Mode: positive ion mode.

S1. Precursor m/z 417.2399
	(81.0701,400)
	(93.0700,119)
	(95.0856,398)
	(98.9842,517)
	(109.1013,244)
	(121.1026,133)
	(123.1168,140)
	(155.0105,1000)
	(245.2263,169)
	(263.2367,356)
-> Tentative composition C21H38O6P+. (p = 0.64). RT = 312 s.
Candidates for C21H37O6P [M+H]+, with the chance of each: CPA(18:2(9Z,12Z)/0:0), CCCCCC=CCC=CCCCCCCCC(=O)OCC1COP(=O)(O)O1, p=43%; not listed, p=57%
Fragment ions: m/z 81.0701 C6H9+; m/z 93.0700 C7H9+; m/z 95.0856 C7H11+; m/z 98.9842 H4O4P+; m/z 109.1013 C8H13+; m/z 123.1168 C9H15+; m/z 155.0105 C3H8O5P+; m/z 245.2263 C18H29+ (C3H9O6P lost); m/z 263.2367 C18H31O+ (C3H7O5P lost)

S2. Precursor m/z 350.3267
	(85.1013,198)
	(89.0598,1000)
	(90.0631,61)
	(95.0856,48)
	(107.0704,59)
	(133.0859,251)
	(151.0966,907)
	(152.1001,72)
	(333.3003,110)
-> [M+NH4]+ of C19H40O4; a weak lead is 2-[2-(2-tridecoxyethoxy)ethoxy]ethanol, CCCCCCCCCCCCCOCCOCCOCCO or something close to it. Class: Organooxygen compounds. (p = 0.56). RT = 337 s.
Candidates for C19H40O4 [M+NH4]+, with the chance of each: 2-[2-(2-tridecoxyethoxy)ethoxy]ethanol, CCCCCCCCCCCCCOCCOCCOCCO, p=56%; 2-[2-[2-(11-methyldodecoxy)ethoxy]ethoxy]ethanol, CC(C)CCCCCCCCCCOCCOCCOCCO, p=7%; not listed, p=37%
Fragment ions: m/z 85.1013 C6H13+; m/z 95.0856 C7H11+; m/z 107.0704 C4H11O3+; m/z 151.0966 C6H15O4+ (C13H29N lost); m/z 333.3003 C19H41O4+ (NH3 lost)

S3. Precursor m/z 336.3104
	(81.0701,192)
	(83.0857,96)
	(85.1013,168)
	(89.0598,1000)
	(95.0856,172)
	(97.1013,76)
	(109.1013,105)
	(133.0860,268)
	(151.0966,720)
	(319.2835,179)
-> [M+NH4]+ of C18H38O4; probably Triethylene Glycol Monododecyl Ether, CCCCCCCCCCCCOCCOCCOCCO or a near isomer. (p = 0.78). RT = 331 s.
Candidates for C18H38O4 [M+NH4]+, with the chance of each: Triethylene Glycol Monododecyl Ether, CCCCCCCCCCCCOCCOCCOCCO, p=78%; 2-[2-[2-(3-methylundecoxy)ethoxy]ethoxy]ethanol, CCCCCCCCC(C)CCOCCOCCOCCO, p=3%; not listed, p=19%
Fragment ions: m/z 81.0701 C6H9+; m/z 83.0857 C6H11+; m/z 85.1013 C6H13+; m/z 95.0856 C7H11+; m/z 97.1013 C7H13+; m/z 109.1013 C8H13+; m/z 151.0966 C6H15O4+ (C12H27N lost); m/z 319.2835 C18H39O4+ (NH3 lost)

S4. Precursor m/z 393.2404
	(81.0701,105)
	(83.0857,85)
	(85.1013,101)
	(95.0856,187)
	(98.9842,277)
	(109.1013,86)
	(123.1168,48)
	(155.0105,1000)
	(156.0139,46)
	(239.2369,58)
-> Composition C19H38O6P+; not identified further. (p = 0.99). RT = 320 s.
Fragment ions: m/z 81.0701 C6H9+; m/z 83.0857 C6H11+; m/z 85.1013 C6H13+; m/z 95.0856 C7H11+; m/z 98.9842 H4O4P+; m/z 109.1013 C8H13+; m/z 123.1168 C9H15+; m/z 155.0105 C3H8O5P+; m/z 239.2369 C16H31O+ (C3H7O5P lost)

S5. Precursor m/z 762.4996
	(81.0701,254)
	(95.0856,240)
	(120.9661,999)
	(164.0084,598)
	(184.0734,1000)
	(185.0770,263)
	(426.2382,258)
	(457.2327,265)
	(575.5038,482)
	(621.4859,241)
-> Small ions: 95.0856 C7H11+, 81.0701 C6H9+. Formula: undetermined. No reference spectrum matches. RT = 308 s

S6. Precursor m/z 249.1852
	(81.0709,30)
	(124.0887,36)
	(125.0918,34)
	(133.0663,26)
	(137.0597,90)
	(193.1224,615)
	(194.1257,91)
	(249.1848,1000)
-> Composition C16H25O2+; not identified further. This scan alone may not settle the call. (p = 0.98). RT = 313 s.
Fragment ions: m/z 81.0709 C6H9+ (C10H16O2 lost); m/z 137.0597 C8H9O2+ (C8H16 lost); m/z 193.1224 C12H17O2+ (C4H8 lost); m/z 249.1848 C16H25O2+ precursor

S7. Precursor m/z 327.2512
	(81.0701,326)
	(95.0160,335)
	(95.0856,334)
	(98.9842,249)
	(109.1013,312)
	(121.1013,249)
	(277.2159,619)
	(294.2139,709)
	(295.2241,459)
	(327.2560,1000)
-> Mass differences fit CH4O to 295.2241. Small ions: 121.1013 C9H13+, 109.1013 C8H13+, 95.0856 C7H11+, 81.0701 C6H9+. Formula: undetermined. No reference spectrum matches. RT = 324 s

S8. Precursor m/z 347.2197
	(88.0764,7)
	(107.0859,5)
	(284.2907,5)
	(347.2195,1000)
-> Composition C19H32NaO4+; not identified further. This scan alone may not settle the call. RT = 310 s

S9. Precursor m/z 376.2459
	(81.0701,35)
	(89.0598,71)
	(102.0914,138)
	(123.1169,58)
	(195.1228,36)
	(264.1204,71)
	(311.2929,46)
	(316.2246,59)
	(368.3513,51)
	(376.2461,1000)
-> Ion C20H35NNaO4+, likely [M+Na]+ of C20H35NO4; structure open. This scan alone may not settle the call. (p = 0.75). RT = 329 s.
Fragment ions: m/z 81.0701 C6H9+; m/z 102.0914 C5H12NO+; m/z 123.1169 C9H15+; m/z 264.1204 C12H19NNaO4+ (C8H16 lost); m/z 316.2246 C18H31NNaO2+ (C2H4O2 lost); m/z 376.2461 C20H35NNaO4+ precursor

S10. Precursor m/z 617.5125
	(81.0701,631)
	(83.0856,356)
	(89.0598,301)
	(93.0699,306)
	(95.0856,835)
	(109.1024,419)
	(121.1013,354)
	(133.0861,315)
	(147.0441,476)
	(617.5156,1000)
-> Tentative composition C39H69O5+. (p = 0.70). RT = 328 s.
Fragment ions: m/z 81.0701 C6H9+; m/z 83.0856 C6H11+; m/z 93.0699 C7H9+; m/z 95.0856 C7H11+; m/z 121.1013 C9H13+; m/z 147.0441 C9H7O2+; m/z 617.5156 C39H69O5+ precursor

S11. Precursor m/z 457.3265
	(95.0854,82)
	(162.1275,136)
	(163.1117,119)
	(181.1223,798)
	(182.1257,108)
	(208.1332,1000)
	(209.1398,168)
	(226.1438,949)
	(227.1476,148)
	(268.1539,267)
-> Tentative composition C24H45N2O6+. (p = 0.62). RT = 328 s.
Fragment ions: m/z 95.0854 C7H11+; m/z 162.1275 C11H16N+; m/z 163.1117 C11H15O+; m/z 181.1223 C11H17O2+; m/z 208.1332 C12H18NO2+; m/z 226.1438 C12H20NO3+; m/z 268.1539 C14H22NO4+ (C10H23NO2 lost)

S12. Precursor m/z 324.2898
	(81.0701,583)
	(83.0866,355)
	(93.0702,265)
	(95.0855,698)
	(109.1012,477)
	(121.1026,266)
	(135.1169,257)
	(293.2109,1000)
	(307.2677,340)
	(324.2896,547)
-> Tentative composition C20H38NO2+. This scan alone may not settle the call. (p = 0.84). RT = 326 s.
Fragment ions: m/z 81.0701 C6H9+; m/z 83.0866 C6H11+; m/z 93.0702 C7H9+; m/z 95.0855 C7H11+; m/z 109.1012 C8H13+; m/z 135.1169 C10H15+ (C10H23NO2 lost); m/z 324.2896 C20H38NO2+ precursor

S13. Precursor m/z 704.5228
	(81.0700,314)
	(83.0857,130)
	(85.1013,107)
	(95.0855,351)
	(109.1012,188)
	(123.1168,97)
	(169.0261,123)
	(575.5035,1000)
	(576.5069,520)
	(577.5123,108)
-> Ion C38H75NO8P+, likely [M+NH4]+ of C38H71O8P; structure open. Class: Glycerophospholipids. (p = 0.97). RT = 337 s.
Candidates for C38H71O8P [M+NH4]+, with the chance of each: CCCCCC=CCC=CCCCCCCCC(=O)OC(COC(=O)CCCCCCCCCCCCCCC)COP(=O)(O)OC, p=30%; CCCCCC=CCC=CCCCCCCCC(=O)OCC(COP(=O)(O)OC)OC(=O)CCCCCCCCCCCCCCC (in silico), p=4%; not listed, p=66%
Fragment ions: m/z 81.0700 C6H9+; m/z 83.0857 C6H11+; m/z 85.1013 C6H13+; m/z 95.0855 C7H11+; m/z 109.1012 C8H13+; m/z 123.1168 C9H15+; m/z 169.0261 C4H10O5P+; m/z 575.5035 C37H67O4+ (CH8NO4P lost)

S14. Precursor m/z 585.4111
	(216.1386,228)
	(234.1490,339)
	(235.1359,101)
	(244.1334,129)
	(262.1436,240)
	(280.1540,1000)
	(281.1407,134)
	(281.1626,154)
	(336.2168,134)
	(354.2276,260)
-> Tentative formulas, best first: C31H57N2O8+, score 0.39. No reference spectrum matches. RT = 340 s

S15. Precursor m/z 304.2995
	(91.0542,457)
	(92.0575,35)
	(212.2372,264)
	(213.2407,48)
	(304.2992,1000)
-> [M]+ of C21H38N; a weak lead is Benzododecinium, CCCCCCCCCCCC[N+](C)(C)Cc1ccccc1 or something close to it. (p = 0.67). RT = 311 s.
Candidates for C21H38N [M]+, with the chance of each: Benzododecinium, CCCCCCCCCCCC[N+](C)(C)Cc1ccccc1, p=67%; not listed, p=33%
Fragment ions: m/z 91.0542 C7H7+; m/z 212.2372 C14H30N+ (C7H8 lost); m/z 304.2992 C21H38N+ precursor

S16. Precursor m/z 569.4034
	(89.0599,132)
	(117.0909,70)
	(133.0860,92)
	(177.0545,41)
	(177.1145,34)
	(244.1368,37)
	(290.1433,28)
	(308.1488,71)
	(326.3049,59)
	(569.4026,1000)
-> Composition C30H58NaO8+; not identified further. This ion alone may not settle the call. RT = 336 s

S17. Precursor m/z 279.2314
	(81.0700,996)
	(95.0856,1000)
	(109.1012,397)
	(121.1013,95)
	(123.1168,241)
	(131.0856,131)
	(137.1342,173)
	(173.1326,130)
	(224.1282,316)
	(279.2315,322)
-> Likely the lipid FA 18:3 (C18H30O2, [M+H]+). (p = 0.83). RT = 312 s.
Fragment ions: m/z 81.0700 C6H9+ (C12H22O2 lost); m/z 95.0856 C7H11+ (C11H20O2 lost); m/z 109.1012 C8H13+ (C10H18O2 lost); m/z 121.1013 C9H13+ (C9H18O2 lost); m/z 123.1168 C9H15+ (C9H16O2 lost); m/z 131.0856 C10H11+ (C8H20O2 lost); m/z 279.2315 C18H31O2+ precursor

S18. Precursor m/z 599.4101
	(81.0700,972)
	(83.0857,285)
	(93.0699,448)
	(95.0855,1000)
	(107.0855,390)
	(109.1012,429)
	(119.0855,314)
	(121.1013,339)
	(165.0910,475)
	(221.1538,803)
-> Tentative composition C40H55O4+. (p = 0.72). RT = 339 s.
Fragment ions: m/z 81.0700 C6H9+; m/z 83.0857 C6H11+; m/z 93.0699 C7H9+; m/z 95.0855 C7H11+; m/z 107.0855 C8H11+; m/z 109.1012 C8H13+; m/z 119.0855 C9H11+; m/z 121.1013 C9H13+; m/z 165.0910 C10H13O2+; m/z 221.1538 C14H21O2+

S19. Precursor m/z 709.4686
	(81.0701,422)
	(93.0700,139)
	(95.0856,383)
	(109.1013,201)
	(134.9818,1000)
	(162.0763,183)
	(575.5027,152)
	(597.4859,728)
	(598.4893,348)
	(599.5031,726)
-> Small ions: 109.1013 C8H13+, 95.0856 C7H11+, 93.0700 C7H9+, 81.0701 C6H9+. Formula: undetermined. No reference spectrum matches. RT = 312 s

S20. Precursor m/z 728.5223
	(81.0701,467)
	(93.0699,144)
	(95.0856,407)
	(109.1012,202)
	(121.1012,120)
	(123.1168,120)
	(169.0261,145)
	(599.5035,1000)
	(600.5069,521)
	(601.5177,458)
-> Tentative composition C40H75NO8P+. (p = 0.79). RT = 337 s.
Fragment ions: m/z 81.0701 C6H9+; m/z 93.0699 C7H9+; m/z 95.0856 C7H11+; m/z 109.1012 C8H13+; m/z 121.1012 C9H13+; m/z 123.1168 C9H15+; m/z 169.0261 C4H10O5P+; m/z 599.5035 C39H67O4+ (CH8NO4P lost); m/z 601.5177 C39H69O4+ (CH6NO4P lost)

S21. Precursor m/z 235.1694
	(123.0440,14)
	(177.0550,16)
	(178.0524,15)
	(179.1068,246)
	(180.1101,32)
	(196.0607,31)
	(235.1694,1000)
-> Ion C15H23O2+, likely [M+H]+ of C15H22O2; structure open. This scan alone may not settle the call. (p = 0.83). RT = 312 s.
Fragment ions: m/z 123.0440 C7H7O2+ (C8H16 lost); m/z 179.1068 C11H15O2+ (C4H8 lost); m/z 235.1694 C15H23O2+ precursor

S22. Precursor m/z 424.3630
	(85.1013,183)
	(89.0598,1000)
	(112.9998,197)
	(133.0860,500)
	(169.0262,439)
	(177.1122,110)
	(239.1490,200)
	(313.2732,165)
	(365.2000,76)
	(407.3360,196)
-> [M+NH4]+ of C22H46O6; probably Laureth-5, CCCCCCCCCCCCOCCOCCOCCOCCOCCO or a near isomer. (p = 0.77). RT = 330 s.
Candidates for C22H46O6 [M+NH4]+, with the chance of each: Laureth-5, CCCCCCCCCCCCOCCOCCOCCOCCOCCO, p=77%; not listed, p=23%
Fragment ions: m/z 85.1013 C6H13+; m/z 239.1490 C10H23O6+ (C12H27N lost); m/z 313.2732 C19H37O3+ (C3H13NO3 lost); m/z 407.3360 C22H47O6+ (NH3 lost)

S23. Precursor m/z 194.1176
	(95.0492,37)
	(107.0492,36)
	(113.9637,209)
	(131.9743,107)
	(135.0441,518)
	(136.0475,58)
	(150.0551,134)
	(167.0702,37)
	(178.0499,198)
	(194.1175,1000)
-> Ion C11H16NO2+, likely [M+H]+ of C11H15NO2; structure open. (p = 0.74). RT = 321 s.
Fragment ions: m/z 95.0492 C6H7O+ (C5H9NO lost); m/z 107.0492 C7H7O+ (C4H9NO lost); m/z 135.0441 C8H7O2+ (C3H9N lost); m/z 150.0551 C8H8NO2+ (C3H8 lost); m/z 194.1175 C11H16NO2+ precursor

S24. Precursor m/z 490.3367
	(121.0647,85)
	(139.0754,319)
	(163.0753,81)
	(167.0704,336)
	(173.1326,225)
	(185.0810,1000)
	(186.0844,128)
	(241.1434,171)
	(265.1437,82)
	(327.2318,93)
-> Ion C25H48NO8+, likely [M+NH4]+ of C25H44O8; structure open. (p = 0.89). RT = 337 s.
Fragment ions: m/z 121.0647 C8H9O+; m/z 139.0754 C8H11O2+; m/z 163.0753 C10H11O2+; m/z 167.0704 C9H11O3+; m/z 173.1326 C13H17+; m/z 185.0810 C9H13O4+; m/z 241.1434 C13H21O4+; m/z 265.1437 C15H21O4+; m/z 327.2318 C22H31O2+ (C3H17NO6 lost)

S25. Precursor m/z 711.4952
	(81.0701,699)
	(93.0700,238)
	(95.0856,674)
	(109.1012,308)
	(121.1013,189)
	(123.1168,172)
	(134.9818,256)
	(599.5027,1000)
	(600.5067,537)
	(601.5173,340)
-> [M+H]+ of C40H71O8P; a weak lead is CCCCCC=CCC=CCCCCCCCC(=O)OCC(COP(=O)(O)OC)OC(=O)CCCCCCCC=CCC=CCCCCC or something close to it. (p = 0.55). RT = 318 s.
Candidates for C40H71O8P [M+H]+, with the chance of each: CCCCCC=CCC=CCCCCCCCC(=O)OCC(COP(=O)(O)OC)OC(=O)CCCCCCCC=CCC=CCCCCC, p=55%; not listed, p=45%
Fragment ions: m/z 81.0701 C6H9+; m/z 93.0700 C7H9+; m/z 95.0856 C7H11+; m/z 109.1012 C8H13+; m/z 121.1013 C9H13+; m/z 123.1168 C9H15+; m/z 599.5027 C39H67O4+ (CH5O4P lost); m/z 601.5173 C39H69O4+ (CH3O4P lost)

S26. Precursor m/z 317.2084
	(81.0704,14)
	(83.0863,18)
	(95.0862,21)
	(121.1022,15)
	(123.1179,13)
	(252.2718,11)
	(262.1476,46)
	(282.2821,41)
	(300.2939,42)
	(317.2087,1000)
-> Tentative composition C18H30NaO3+. This scan alone may not settle the call. RT = 317 s

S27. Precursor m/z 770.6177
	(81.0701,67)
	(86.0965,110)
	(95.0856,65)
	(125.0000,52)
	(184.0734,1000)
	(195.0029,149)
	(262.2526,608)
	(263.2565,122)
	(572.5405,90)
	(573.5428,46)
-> Small ions: 95.0856 C7H11+, 86.0965 C5H12N+, 81.0701 C6H9+. Formula: undetermined. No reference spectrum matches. RT = 324 s

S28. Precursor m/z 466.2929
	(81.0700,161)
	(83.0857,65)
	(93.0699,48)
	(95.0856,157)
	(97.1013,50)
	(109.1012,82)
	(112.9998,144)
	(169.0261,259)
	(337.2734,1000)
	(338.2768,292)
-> [M+NH4]+ of C22H41O7P; a weak lead is CCCCCC=CCC=CCCCCCCCC(=O)OCC(O)COP(=O)(O)OC or something close to it. (p = 0.52). RT = 315 s.
Candidates for C22H41O7P [M+NH4]+, with the chance of each: CCCCCC=CCC=CCCCCCCCC(=O)OCC(O)COP(=O)(O)OC, p=52%; CCCCCC=CCC=CCCCCCCCC(=O)OC(CO)COP(=O)(O)OC (in silico), p=4%; not listed, p=44%
Fragment ions: m/z 81.0700 C6H9+; m/z 83.0857 C6H11+; m/z 93.0699 C7H9+; m/z 95.0856 C7H11+; m/z 97.1013 C7H13+; m/z 109.1012 C8H13+; m/z 112.9998 CH6O4P+; m/z 169.0261 C4H10O5P+; m/z 337.2734 C21H37O3+ (CH8NO4P lost)

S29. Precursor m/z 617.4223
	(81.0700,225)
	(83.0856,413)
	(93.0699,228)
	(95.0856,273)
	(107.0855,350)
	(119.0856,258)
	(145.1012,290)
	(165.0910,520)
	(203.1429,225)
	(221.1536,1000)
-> Ion C40H57O5+, likely [M+H]+ of C40H56O5; structure open. Class: Prenol lipids. (p = 0.87). RT = 338 s.
Fragment ions: m/z 81.0700 C6H9+; m/z 83.0856 C6H11+; m/z 93.0699 C7H9+; m/z 95.0856 C7H11+; m/z 107.0855 C8H11+; m/z 119.0856 C9H11+; m/z 145.1012 C11H13+; m/z 165.0910 C10H13O2+; m/z 203.1429 C14H19O+; m/z 221.1536 C14H21O2+

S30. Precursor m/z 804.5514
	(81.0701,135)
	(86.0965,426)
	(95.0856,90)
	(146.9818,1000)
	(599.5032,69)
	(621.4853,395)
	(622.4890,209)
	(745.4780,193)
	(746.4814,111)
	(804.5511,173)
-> Tentatively the lipid PC 36:4 (C44H80NO8P, [M+Na]+). (p = 0.60). RT = 315 s.
Fragment ions: m/z 81.0701 C6H9+; m/z 86.0965 C5H12N+; m/z 95.0856 C7H11+; m/z 146.9818 C2H5NaO4P+; m/z 745.4780 C41H71NaO8P+ (C3H9N lost); m/z 804.5511 C44H80NNaO8P+ precursor

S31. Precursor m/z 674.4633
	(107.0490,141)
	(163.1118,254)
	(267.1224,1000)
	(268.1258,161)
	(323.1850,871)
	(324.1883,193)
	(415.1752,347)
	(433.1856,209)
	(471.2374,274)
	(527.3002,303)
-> Likely CC(C)(C)c1cc(CCC(=O)OCC(CO)(CO)COC(=O)CCc2cc(C(C)(C)C)c(O)c(C(C)(C)C)c2)cc(C(C)(C)C)c1O (C39H60O8, [M+NH4]+). (p = 0.76). RT = 337 s.
Candidates for C39H60O8 [M+NH4]+, with the chance of each: CC(C)(C)c1cc(CCC(=O)OCC(CO)(CO)COC(=O)CCc2cc(C(C)(C)C)c(O)c(C(C)(C)C)c2)cc(C(C)(C)C)c1O, p=76%; not listed, p=24%
Fragment ions: m/z 107.0490 C7H7O+ hydroxybenzyl; m/z 163.1118 C11H15O+; m/z 267.1224 C14H19O5+; m/z 323.1850 C18H27O5+; m/z 433.1856 C23H29O8+

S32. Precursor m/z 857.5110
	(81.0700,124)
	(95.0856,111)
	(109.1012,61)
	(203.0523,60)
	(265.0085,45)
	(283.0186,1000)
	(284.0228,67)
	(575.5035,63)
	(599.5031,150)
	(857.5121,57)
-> Tentatively the lipid PI 34:2 (C43H79O13P, [M+Na]+). This scan alone may not settle the call. (p = 0.69). RT = 314 s.
Fragment ions: m/z 81.0700 C6H9+; m/z 95.0856 C7H11+; m/z 109.1012 C8H13+; m/z 203.0523 C6H12NaO6+; m/z 265.0085 C6H11NaO8P+; m/z 283.0186 C6H13NaO9P+; m/z 857.5121 C43H79NaO13P+ precursor

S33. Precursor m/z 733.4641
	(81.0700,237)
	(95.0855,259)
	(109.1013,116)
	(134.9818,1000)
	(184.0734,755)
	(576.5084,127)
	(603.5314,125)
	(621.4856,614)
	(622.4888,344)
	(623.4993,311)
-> Small ions: 109.1013 C8H13+, 95.0855 C7H11+, 81.0700 C6H9+. Formula: undetermined. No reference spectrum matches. RT = 340 s

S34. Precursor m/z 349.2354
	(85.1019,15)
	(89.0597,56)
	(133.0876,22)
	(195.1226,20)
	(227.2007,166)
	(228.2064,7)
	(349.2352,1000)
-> Ion C19H34NaO4+, likely [M+Na]+ of C19H34O4; structure open. This ion alone may not settle the call. (p = 0.85). RT = 322 s.
Fragment ions: m/z 85.1019 C6H13+; m/z 227.2007 C14H27O2+ (C5H7NaO2 lost); m/z 349.2352 C19H34NaO4+ precursor

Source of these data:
Species: Zea mays with Bacillus subtilis
Acquired on: Q-Exactive
Preparation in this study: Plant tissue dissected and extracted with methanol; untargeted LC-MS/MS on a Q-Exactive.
Material: corn plant tissue
Extract: methanol
Treatment: Bacillus subtilis inoculation
Data set: Corn-Bacillus Interaction V
Accession: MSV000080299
